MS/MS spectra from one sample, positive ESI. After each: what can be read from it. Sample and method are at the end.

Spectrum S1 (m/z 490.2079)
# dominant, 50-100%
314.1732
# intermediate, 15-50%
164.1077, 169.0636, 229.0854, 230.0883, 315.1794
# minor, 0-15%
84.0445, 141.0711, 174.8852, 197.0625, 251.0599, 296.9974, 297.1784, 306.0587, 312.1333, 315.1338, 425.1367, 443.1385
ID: Tentative composition C25H32NO9+. A better scan would help confirm this. It comes off at 259 s.

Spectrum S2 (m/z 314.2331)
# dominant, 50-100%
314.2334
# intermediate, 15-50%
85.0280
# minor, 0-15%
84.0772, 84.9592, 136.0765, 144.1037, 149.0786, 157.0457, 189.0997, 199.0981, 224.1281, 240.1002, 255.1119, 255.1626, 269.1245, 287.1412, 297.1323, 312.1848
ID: By mass alone: 85.0280 C4H5O2+. No confident formula. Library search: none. It comes off at 259 s.

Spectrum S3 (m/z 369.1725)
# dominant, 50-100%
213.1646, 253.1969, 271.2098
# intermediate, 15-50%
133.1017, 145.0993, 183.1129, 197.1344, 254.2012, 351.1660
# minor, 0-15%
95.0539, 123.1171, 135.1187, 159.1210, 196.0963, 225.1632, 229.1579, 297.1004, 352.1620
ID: Ion formula C19H29O5S+; adduct and structure open. A better scan would help confirm this. It comes off at 259 s.

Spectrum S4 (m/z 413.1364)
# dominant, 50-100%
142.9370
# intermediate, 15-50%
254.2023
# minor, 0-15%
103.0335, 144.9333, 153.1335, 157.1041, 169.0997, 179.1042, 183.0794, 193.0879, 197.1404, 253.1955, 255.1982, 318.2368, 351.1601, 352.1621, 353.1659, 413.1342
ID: By mass alone: 169.0997 C13H13+. No confident formula. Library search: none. It comes off at 260 s.

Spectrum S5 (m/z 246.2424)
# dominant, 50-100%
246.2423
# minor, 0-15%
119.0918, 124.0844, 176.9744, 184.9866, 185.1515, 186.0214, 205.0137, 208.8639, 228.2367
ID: Tentative composition C14H32NO2+. It comes off at 260 s.

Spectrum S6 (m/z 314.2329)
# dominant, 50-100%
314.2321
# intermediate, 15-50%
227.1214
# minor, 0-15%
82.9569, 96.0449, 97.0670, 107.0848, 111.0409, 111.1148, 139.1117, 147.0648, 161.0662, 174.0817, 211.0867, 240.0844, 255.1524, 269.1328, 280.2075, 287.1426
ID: Tentative composition C17H32NO4+. A better scan would help confirm this. It comes off at 261 s.

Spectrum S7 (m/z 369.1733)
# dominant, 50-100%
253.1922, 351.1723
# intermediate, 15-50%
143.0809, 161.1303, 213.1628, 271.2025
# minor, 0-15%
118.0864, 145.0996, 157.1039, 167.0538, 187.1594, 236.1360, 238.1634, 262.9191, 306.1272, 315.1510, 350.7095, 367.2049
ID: Ion formula C19H29O5S+; adduct and structure open. A better scan would help confirm this. Some main peaks are unassigned, so the spectrum may be mixed. It comes off at 262 s.

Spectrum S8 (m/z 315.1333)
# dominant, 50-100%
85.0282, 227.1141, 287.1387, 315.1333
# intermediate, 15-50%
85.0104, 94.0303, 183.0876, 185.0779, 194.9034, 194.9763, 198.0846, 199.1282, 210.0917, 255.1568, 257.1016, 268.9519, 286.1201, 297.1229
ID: C17H19N2O4+; most likely C17H18N2O4 as [M+H]+. No structure assigned. It comes off at 262 s.

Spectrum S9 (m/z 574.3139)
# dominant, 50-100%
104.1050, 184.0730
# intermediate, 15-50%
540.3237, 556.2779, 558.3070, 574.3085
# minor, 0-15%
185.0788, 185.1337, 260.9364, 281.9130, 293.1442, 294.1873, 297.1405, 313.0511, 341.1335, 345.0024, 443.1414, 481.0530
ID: Tentative composition C28H49NO9P+. Some main peaks are unassigned, so the spectrum may be mixed. It comes off at 263 s.

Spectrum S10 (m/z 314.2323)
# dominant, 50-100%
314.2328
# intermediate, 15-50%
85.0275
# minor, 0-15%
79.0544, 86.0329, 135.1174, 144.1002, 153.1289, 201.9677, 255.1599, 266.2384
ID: Ion formula C17H32NO4+; adduct and structure open. A better scan would help confirm this. Confidence 0.97. It comes off at 264 s.
Peak formulas, by exact mass: m/z 314.2328 C17H32NO4+ (precursor) | m/z 85.0275 C4H5O2+

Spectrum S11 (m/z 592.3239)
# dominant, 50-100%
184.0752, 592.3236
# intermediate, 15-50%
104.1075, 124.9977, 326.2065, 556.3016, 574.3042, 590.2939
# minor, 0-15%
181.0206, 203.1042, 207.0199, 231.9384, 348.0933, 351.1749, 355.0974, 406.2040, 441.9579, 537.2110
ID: C28H51NO10P+; most likely C28H50NO10P as [M+H]+. No structure assigned. Confidence 0.74. It comes off at 264 s.
Peak formulas, by exact mass: m/z 592.3236 C28H51NO10P+ (precursor) | m/z 556.3016 C28H47NO8P+ | m/z 326.2065 C14H33NO5P+ | m/z 207.0199 C10H8O3P+ | m/z 184.0752 C12H10NO+ | m/z 104.1075 C5H14NO+
Candidates for C28H50NO10P [M+H]+, with the chance of each: 2-(prostaglandin E2)-glycero-3-phosphocholine, CCCCCC(O)C=CC1C(O)CC(=O)C1CC=CCCCC(=O)OC(CO)COP(=O)([O-])OCC[N+](C)(C)C (0.30) | 2-(prostaglandin H2)-glycero-3-phosphocholine, CCCCCC(O)C=CC1C2CC(OO2)C1CC=CCCCC(=O)OC(CO)COP(=O)([O-])OCC[N+](C)(C)C (0.30) | something else (0.40)

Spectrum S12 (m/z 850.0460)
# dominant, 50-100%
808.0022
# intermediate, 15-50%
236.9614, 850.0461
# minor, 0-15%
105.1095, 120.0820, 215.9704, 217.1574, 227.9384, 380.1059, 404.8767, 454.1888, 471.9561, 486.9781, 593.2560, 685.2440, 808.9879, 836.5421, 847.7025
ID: No confident formula. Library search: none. It comes off at 264 s.

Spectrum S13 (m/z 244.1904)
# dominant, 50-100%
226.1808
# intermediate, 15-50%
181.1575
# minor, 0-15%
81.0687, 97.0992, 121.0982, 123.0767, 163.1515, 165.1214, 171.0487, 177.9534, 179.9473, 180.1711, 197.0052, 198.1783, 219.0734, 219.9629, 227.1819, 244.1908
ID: Ion formula C13H26NO3+; adduct and structure open. It comes off at 265 s.

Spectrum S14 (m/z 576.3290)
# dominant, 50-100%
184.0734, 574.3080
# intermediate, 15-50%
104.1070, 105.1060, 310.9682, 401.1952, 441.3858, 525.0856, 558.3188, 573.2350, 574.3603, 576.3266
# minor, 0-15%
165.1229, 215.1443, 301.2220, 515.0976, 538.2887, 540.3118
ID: Tentative composition C28H51NO9P+. Some main peaks are unassigned, so the spectrum may be mixed. It comes off at 265 s.

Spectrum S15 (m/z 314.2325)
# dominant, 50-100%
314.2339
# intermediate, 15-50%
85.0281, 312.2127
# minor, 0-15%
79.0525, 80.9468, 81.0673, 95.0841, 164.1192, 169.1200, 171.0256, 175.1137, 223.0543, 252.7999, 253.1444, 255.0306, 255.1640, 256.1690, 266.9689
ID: By mass alone: 85.0281 C4H5O2+. No confident formula. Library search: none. It comes off at 266 s.

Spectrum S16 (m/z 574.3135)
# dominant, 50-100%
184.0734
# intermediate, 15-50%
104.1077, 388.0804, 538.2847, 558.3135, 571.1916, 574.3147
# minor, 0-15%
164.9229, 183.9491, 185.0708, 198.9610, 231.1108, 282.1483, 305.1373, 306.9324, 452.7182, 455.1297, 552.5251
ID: Tentative composition C28H49NO9P+. It comes off at 267 s.

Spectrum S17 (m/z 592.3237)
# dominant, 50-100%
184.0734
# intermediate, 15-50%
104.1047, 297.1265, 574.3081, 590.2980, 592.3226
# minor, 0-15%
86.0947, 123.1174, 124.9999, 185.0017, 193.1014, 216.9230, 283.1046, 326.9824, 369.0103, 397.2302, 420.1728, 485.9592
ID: C28H51NO10P+; most likely C28H50NO10P as [M+H]+. No structure assigned. It comes off at 268 s.

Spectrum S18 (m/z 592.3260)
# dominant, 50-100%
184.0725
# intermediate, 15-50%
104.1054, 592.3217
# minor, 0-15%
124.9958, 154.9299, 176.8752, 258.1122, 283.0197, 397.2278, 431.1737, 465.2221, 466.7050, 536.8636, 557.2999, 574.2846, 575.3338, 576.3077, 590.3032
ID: C28H51NO10P+; most likely C28H50NO10P as [M+H]+. No structure assigned. A better scan would help confirm this. Confidence 0.74. It comes off at 269 s.
Peak formulas, by exact mass: m/z 592.3217 C28H51NO10P+ (precursor) | m/z 465.2221 C21H38O9P+ | m/z 283.0197 C8H12O9P+ | m/z 258.1122 C15H16NO3+ | m/z 184.0725 C5H15NO4P+
Candidates for C28H50NO10P [M+H]+, with the chance of each: 2-(prostaglandin H2)-glycero-3-phosphocholine, CCCCCC(O)C=CC1C2CC(OO2)C1CC=CCCCC(=O)OC(CO)COP(=O)([O-])OCC[N+](C)(C)C (0.26) | 2-(prostaglandin E2)-glycero-3-phosphocholine, CCCCCC(O)C=CC1C(O)CC(=O)C1CC=CCCCC(=O)OC(CO)COP(=O)([O-])OCC[N+](C)(C)C (0.26) | something else (0.48)

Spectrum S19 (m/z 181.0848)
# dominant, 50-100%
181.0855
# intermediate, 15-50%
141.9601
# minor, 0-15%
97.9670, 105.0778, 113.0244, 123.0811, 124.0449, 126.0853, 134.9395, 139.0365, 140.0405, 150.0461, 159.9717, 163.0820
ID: Ion formula C10H13O3+; adduct and structure open. A better scan would help confirm this. It comes off at 269 s.

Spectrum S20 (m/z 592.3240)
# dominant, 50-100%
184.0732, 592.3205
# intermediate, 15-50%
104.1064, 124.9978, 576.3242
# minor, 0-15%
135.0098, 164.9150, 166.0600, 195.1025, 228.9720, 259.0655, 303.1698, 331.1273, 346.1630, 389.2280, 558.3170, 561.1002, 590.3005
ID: C28H51NO10P+; most likely C28H50NO10P as [M+H]+. No structure assigned. Confidence 0.79. It comes off at 270 s.
Peak formulas, by exact mass: m/z 592.3205 C28H51NO10P+ (precursor) | m/z 389.2280 C16H38O8P+ | m/z 303.1698 C15H28O4P+ | m/z 184.0732 C5H15NO4P+ | m/z 104.1064 C5H14NO+
Candidates for C28H50NO10P [M+H]+, with the chance of each: 2-(prostaglandin H2)-glycero-3-phosphocholine, CCCCCC(O)C=CC1C2CC(OO2)C1CC=CCCCC(=O)OC(CO)COP(=O)([O-])OCC[N+](C)(C)C (0.36) | 2-(prostaglandin E2)-glycero-3-phosphocholine, CCCCCC(O)C=CC1C(O)CC(=O)C1CC=CCCCC(=O)OC(CO)COP(=O)([O-])OCC[N+](C)(C)C (0.36) | something else (0.28)

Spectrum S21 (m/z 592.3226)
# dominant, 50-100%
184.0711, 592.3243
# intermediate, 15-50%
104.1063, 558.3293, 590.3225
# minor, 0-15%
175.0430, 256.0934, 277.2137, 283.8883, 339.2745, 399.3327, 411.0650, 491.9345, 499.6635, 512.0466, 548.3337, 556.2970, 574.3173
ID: Tentative composition C28H51NO10P+. It comes off at 271 s.

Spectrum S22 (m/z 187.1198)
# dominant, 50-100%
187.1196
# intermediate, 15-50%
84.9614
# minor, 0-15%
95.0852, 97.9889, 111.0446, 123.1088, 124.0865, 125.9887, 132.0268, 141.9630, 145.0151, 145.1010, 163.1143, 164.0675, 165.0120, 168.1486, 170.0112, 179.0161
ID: Tentative composition C10H16N2Na+. Another ion of the same compound would help confirm this. It comes off at 272 s.

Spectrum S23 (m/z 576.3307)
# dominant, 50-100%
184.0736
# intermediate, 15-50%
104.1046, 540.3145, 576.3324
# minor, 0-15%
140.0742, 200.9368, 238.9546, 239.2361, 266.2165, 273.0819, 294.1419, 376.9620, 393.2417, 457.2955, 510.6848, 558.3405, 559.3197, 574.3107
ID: Ion formula C28H51NO9P+; adduct and structure open. A better scan would help confirm this. It comes off at 273 s.

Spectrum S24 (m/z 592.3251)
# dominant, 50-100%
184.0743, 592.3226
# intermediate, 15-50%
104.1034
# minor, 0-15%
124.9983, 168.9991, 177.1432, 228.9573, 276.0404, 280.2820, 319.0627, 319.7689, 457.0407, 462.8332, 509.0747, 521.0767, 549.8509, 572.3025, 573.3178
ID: Tentative composition C28H51NO10P+. Confidence 0.64. It comes off at 273 s.
Peak formulas, by exact mass: m/z 592.3226 C28H51NO10P+ (precursor) | m/z 276.0404 C13H11NO4P+ | m/z 184.0743 C12H10NO+ | m/z 124.9983 C2H6O4P+
Candidates for C28H50NO10P [M+H]+, with the chance of each: 2-(prostaglandin H2)-glycero-3-phosphocholine, CCCCCC(O)C=CC1C2CC(OO2)C1CC=CCCCC(=O)OC(CO)COP(=O)([O-])OCC[N+](C)(C)C (0.38) | 2-(prostaglandin E2)-glycero-3-phosphocholine, CCCCCC(O)C=CC1C(O)CC(=O)C1CC=CCCCC(=O)OC(CO)COP(=O)([O-])OCC[N+](C)(C)C (0.21) | something else (0.41)

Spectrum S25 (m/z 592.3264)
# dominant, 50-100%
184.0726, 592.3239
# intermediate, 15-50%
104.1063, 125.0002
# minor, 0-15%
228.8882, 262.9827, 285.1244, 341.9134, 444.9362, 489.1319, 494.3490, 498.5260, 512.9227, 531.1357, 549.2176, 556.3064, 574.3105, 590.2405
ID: C28H51NO10P+; most likely C28H50NO10P as [M+H]+. No structure assigned. A better scan would help confirm this. Confidence 0.74. It comes off at 274 s.
Peak formulas, by exact mass: m/z 592.3239 C28H51NO10P+ (precursor) | m/z 574.3105 C28H49NO9P+ | m/z 285.1244 C14H22O4P+ | m/z 184.0726 C5H15NO4P+ | m/z 125.0002 C2H6O4P+ | m/z 104.1063 C5H14NO+
Candidates for C28H50NO10P [M+H]+, with the chance of each: 2-(prostaglandin H2)-glycero-3-phosphocholine, CCCCCC(O)C=CC1C2CC(OO2)C1CC=CCCCC(=O)OC(CO)COP(=O)([O-])OCC[N+](C)(C)C (0.31) | 2-(prostaglandin E2)-glycero-3-phosphocholine, CCCCCC(O)C=CC1C(O)CC(=O)C1CC=CCCCC(=O)OC(CO)COP(=O)([O-])OCC[N+](C)(C)C (0.27) | something else (0.42)

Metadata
Organism or sample type: Homo sapiens
Mass spectrometer: maXis 4G
Preparation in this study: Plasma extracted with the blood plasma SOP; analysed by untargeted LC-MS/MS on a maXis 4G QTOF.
Clinical group: liver cirrhosis
Material: blood plasma
Study: Nobel twin study blood plasma
